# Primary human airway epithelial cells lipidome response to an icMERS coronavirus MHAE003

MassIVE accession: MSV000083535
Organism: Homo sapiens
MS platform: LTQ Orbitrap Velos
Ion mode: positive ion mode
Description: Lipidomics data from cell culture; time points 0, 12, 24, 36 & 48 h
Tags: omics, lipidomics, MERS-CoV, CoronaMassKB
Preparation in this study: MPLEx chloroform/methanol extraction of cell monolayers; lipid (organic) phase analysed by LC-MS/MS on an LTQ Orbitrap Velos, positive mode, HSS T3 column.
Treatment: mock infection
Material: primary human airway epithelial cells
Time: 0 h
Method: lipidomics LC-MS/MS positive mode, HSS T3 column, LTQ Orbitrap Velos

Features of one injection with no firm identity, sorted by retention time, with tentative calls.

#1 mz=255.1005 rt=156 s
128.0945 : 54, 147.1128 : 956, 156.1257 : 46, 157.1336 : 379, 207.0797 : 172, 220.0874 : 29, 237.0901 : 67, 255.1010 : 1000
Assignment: Ion C8H19N2O5S+, likely [M+H]+ of C8H18N2O5S; structure open. Confidence 0.87.
Assigned peaks: 147.1128 C6H15N2O2+; 157.1336 C8H17N2O+; 207.0797 C7H15N2O3S+; 237.0901 C8H17N2O4S+; 255.1010 C8H19N2O5S+ (precursor)
Possible structures for C8H18N2O5S [M+H]+ (probability): O=S(=O)(O)CC[N+]1([O-])CCN(CCO)CC1 (in silico) 21%; none of these 79%

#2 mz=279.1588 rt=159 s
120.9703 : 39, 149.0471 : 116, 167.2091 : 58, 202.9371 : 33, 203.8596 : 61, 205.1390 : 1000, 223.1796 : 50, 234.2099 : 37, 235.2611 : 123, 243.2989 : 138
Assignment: Composition C16H23O4+; not identified further. This scan alone may not settle the call. Some main peaks are unassigned, so the spectrum may be mixed.

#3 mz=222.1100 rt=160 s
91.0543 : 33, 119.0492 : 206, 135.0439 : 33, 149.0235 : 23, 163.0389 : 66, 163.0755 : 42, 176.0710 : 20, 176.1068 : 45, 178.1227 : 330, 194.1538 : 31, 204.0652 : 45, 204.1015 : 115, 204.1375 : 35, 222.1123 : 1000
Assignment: Ion C12H16NO3+, likely [M+H]+ of C12H15NO3; structure open. Confidence 0.82.
Assigned peaks: 91.0543 C7H7+; 119.0492 C8H7O+; 135.0439 C8H7O2+; 149.0235 C8H5O3+; 163.0389 C9H7O3+; 163.0755 C10H11O2+; 176.0710 C10H10NO2+; 176.1068 C11H14NO+; 178.1227 C11H16NO+; 204.1015 C12H14NO2+; 222.1123 C12H16NO3+ (precursor)

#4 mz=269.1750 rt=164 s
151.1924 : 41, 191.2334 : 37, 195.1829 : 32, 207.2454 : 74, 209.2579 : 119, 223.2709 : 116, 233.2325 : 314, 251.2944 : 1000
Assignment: Composition C15H25O4+; not identified further. This scan alone may not settle the call. Some main peaks are unassigned, so the spectrum may be mixed.

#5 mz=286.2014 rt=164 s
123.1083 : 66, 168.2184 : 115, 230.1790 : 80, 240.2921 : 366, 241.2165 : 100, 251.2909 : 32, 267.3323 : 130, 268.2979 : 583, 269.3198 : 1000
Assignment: Composition C15H28NO4+; not identified further. This scan alone may not settle the call. Some main peaks are unassigned, so the spectrum may be mixed.

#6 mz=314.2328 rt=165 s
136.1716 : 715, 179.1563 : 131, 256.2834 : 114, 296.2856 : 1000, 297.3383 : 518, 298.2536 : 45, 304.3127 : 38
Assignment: Ion formula probably C17H32NO4+. This scan alone may not settle the call. Some main peaks are unassigned, so the spectrum may be mixed.

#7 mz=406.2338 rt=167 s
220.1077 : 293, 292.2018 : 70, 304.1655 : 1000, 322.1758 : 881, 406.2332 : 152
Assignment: Formula candidates: C21H32N3O5+ 0.36.

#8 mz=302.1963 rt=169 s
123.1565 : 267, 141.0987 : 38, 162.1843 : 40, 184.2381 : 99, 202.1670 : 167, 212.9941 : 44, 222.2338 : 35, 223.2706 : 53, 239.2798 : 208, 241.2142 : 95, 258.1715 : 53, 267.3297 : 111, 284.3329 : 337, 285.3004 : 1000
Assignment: Ion formula probably C15H28NO5+. This scan alone may not settle the call. Some main peaks are unassigned, so the spectrum may be mixed.

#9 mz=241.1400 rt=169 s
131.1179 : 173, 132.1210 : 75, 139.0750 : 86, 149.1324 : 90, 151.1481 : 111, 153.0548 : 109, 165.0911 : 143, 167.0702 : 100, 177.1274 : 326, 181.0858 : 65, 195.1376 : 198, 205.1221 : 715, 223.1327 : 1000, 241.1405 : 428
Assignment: Unknown.

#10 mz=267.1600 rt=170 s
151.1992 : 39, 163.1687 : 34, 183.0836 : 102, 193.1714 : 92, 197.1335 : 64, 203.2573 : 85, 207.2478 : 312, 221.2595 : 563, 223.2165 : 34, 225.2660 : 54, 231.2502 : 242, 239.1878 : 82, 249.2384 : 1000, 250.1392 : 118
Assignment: Ion formula probably C15H23O4+. This scan alone may not settle the call. Some main peaks are unassigned, so the spectrum may be mixed.

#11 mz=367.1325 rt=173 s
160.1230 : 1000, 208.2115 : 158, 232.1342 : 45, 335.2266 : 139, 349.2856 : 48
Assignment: Composition C17H23N2O5S+; not identified further. This scan alone may not settle the call. Some main peaks are unassigned, so the spectrum may be mixed.

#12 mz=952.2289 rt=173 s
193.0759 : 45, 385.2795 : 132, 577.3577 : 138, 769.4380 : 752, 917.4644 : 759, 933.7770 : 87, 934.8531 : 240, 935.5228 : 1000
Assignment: Ion formula probably C48H42NO20+. This scan alone may not settle the call. Some main peaks are unassigned, so the spectrum may be mixed.

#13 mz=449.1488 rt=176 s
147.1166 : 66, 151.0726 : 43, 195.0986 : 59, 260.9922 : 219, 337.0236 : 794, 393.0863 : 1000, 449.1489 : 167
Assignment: Ion formula probably C19H31O8P2+. This scan alone may not settle the call. Confidence 0.70.
Assigned peaks: 147.1166 C11H15+; 260.9922 C5H11O8P2+; 337.0236 C11H15O8P2+; 393.0863 C15H23O8P2+; 449.1489 C19H31O8P2+ (precursor)
Possible structures for C19H30O8P2 [M+H]+ (probability): CC(C)(C)c1ccc(OP2(=O)OCC3(COP(=O)(O)OC3)CO2)c(C(C)(C)C)c1 32%; none of these 68%

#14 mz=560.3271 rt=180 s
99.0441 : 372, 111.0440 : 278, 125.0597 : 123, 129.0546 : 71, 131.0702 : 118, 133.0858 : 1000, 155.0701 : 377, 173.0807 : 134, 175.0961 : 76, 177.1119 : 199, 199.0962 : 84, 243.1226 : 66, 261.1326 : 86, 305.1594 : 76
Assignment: Ion C24H50NO13+, likely [M+NH4]+ of C24H46O13; structure open. Confidence 0.81.
Assigned peaks: 99.0441 C5H7O2+; 111.0440 C6H7O2+; 125.0597 C7H9O2+; 129.0546 C6H9O3+; 131.0702 C6H11O3+; 133.0858 C6H13O3+; 155.0701 C8H11O3+; 173.0807 C8H13O4+; 175.0961 C8H15O4+; 177.1119 C8H17O4+; 199.0962 C10H15O4+; 243.1226 C12H19O5+; 261.1326 C12H21O6+; 305.1594 C14H25O7+

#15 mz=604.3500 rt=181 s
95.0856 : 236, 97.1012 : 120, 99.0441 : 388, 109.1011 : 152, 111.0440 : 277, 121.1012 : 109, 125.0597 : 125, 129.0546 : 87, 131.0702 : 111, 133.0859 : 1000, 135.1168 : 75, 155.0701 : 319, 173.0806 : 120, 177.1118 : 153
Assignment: Ion C26H54NO14+, likely [M+NH4]+ of C26H50O14; structure open. Confidence 0.74.
Assigned peaks: 95.0856 C7H11+; 97.1012 C7H13+; 99.0441 C5H7O2+; 109.1011 C8H13+; 111.0440 C6H7O2+; 121.1012 C9H13+; 125.0597 C7H9O2+; 129.0546 C6H9O3+; 131.0702 C6H11O3+; 133.0859 C6H13O3+; 135.1168 C10H15+; 155.0701 C8H11O3+; 173.0806 C8H13O4+; 177.1118 C8H17O4+

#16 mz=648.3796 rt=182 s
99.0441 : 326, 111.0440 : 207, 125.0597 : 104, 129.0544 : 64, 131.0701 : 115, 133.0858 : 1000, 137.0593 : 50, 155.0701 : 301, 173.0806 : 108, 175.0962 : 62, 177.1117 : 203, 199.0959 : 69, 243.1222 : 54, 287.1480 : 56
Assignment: Ion C28H58NO15+, likely [M+NH4]+ of C28H54O15; structure open. Confidence 0.78.
Assigned peaks: 99.0441 C5H7O2+; 111.0440 C6H7O2+; 125.0597 C7H9O2+; 129.0544 C6H9O3+; 131.0701 C6H11O3+; 133.0858 C6H13O3+; 137.0593 C8H9O2+; 155.0701 C8H11O3+; 173.0806 C8H13O4+; 175.0962 C8H15O4+; 177.1117 C8H17O4+; 199.0959 C10H15O4+; 243.1222 C12H19O5+; 287.1480 C14H23O6+

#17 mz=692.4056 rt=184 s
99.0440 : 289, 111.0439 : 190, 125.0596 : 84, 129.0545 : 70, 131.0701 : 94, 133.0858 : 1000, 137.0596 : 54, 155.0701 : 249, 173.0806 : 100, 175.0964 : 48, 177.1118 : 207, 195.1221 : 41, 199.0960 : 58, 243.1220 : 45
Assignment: Ion formula probably C30H62NO16+. Confidence 0.52.
Assigned peaks: 99.0440 C5H7O2+; 111.0439 C6H7O2+; 125.0596 C7H9O2+; 129.0545 C6H9O3+; 131.0701 C6H11O3+; 133.0858 C6H13O3+; 137.0596 C8H9O2+; 155.0701 C8H11O3+; 173.0806 C8H13O4+; 175.0964 C8H15O4+; 177.1118 C8H17O4+; 195.1221 C8H19O5+; 199.0960 C10H15O4+; 243.1220 C12H19O5+

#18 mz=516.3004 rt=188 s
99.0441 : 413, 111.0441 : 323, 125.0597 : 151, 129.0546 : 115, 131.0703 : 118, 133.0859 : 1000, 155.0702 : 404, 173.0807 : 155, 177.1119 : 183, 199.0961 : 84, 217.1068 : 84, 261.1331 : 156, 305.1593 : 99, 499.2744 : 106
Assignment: Ion C22H46NO12+, likely [M+NH4]+ of C22H42O12; structure open. Confidence 0.81.
Assigned peaks: 99.0441 C5H7O2+; 111.0441 C6H7O2+; 125.0597 C7H9O2+; 129.0546 C6H9O3+; 131.0703 C6H11O3+; 133.0859 C6H13O3+; 155.0702 C8H11O3+; 173.0807 C8H13O4+; 177.1119 C8H17O4+; 199.0961 C10H15O4+; 217.1068 C10H17O5+; 261.1331 C12H21O6+; 499.2744 C22H43O12+
Possible structures for C22H42O12 [M+NH4]+ (probability): OCCOCCOCCOCCOC1COC2C(OCCOCCOCCOCCO)COC12 11%; O=C(CCCCC(=O)OCCOCCOCCOCCO)OCCOCCOCCOCCO 5%; none of these 84%

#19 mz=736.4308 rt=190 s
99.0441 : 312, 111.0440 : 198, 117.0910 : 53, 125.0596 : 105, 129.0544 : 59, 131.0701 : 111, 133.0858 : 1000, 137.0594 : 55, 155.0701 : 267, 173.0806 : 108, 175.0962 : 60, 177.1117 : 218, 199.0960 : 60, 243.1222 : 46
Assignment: Ion formula probably C32H66NO17+. Confidence 0.57.
Assigned peaks: 99.0441 C5H7O2+; 111.0440 C6H7O2+; 117.0910 C6H13O2+; 125.0596 C7H9O2+; 129.0544 C6H9O3+; 131.0701 C6H11O3+; 133.0858 C6H13O3+; 137.0594 C8H9O2+; 155.0701 C8H11O3+; 173.0806 C8H13O4+; 175.0962 C8H15O4+; 177.1117 C8H17O4+; 199.0960 C10H15O4+; 243.1222 C12H19O5+

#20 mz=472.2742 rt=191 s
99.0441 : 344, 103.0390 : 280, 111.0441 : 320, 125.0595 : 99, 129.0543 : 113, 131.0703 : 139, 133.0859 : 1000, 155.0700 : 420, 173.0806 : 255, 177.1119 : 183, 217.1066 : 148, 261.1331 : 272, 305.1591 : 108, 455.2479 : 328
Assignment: Ion C20H42NO11+, likely [M+NH4]+ of C20H38O11; structure open. Confidence 0.80.
Assigned peaks: 99.0441 C5H7O2+; 103.0390 C4H7O3+; 111.0441 C6H7O2+; 125.0595 C7H9O2+; 129.0543 C6H9O3+; 131.0703 C6H11O3+; 133.0859 C6H13O3+; 155.0700 C8H11O3+; 173.0806 C8H13O4+; 177.1119 C8H17O4+; 217.1066 C10H17O5+; 455.2479 C20H39O11+

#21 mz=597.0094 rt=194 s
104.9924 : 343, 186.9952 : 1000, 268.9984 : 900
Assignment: Likely salt cluster ion: C14H21O14Na8+. Confidence 0.94.

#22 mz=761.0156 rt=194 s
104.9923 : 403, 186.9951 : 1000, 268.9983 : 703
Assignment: Likely salt cluster ion: C18H27O18Na10+. Confidence 0.85.

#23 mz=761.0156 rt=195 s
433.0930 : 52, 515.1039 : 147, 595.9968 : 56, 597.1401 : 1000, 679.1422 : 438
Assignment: Likely salt cluster ion: C18H27O18Na10+. This scan alone may not settle the call. Confidence 0.84.

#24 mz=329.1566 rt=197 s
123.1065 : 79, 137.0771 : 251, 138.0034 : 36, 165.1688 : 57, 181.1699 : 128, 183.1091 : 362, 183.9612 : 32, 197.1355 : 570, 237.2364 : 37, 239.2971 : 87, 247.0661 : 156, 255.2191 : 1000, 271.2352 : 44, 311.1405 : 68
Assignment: Ion formula probably C14H26NaO7+. This scan alone may not settle the call. Some main peaks are unassigned, so the spectrum may be mixed.

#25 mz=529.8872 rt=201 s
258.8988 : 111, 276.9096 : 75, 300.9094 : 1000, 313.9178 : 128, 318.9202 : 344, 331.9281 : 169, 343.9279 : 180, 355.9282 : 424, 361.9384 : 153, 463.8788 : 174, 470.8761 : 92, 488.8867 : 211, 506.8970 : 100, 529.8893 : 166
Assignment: Likely inorganic or metal-containing ion. Confidence 0.80.

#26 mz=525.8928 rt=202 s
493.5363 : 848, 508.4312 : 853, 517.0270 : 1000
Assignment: Likely inorganic or metal-containing ion. This scan alone may not settle the call. Confidence 0.77.

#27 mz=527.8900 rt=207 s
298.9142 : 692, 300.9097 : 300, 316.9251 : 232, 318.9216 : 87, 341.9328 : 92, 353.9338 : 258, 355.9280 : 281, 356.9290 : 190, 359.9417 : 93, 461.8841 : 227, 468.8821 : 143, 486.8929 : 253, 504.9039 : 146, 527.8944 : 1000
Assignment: Likely inorganic or metal-containing ion. Confidence 0.80.

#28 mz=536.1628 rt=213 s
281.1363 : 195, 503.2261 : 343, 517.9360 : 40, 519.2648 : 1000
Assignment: Likely siloxane background ion. This scan alone may not settle the call. Confidence 0.93.

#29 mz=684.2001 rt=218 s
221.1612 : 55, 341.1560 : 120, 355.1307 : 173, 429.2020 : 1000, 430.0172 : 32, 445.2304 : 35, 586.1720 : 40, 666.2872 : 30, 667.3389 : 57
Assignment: Likely siloxane background ion. This scan alone may not settle the call. Confidence 0.93.
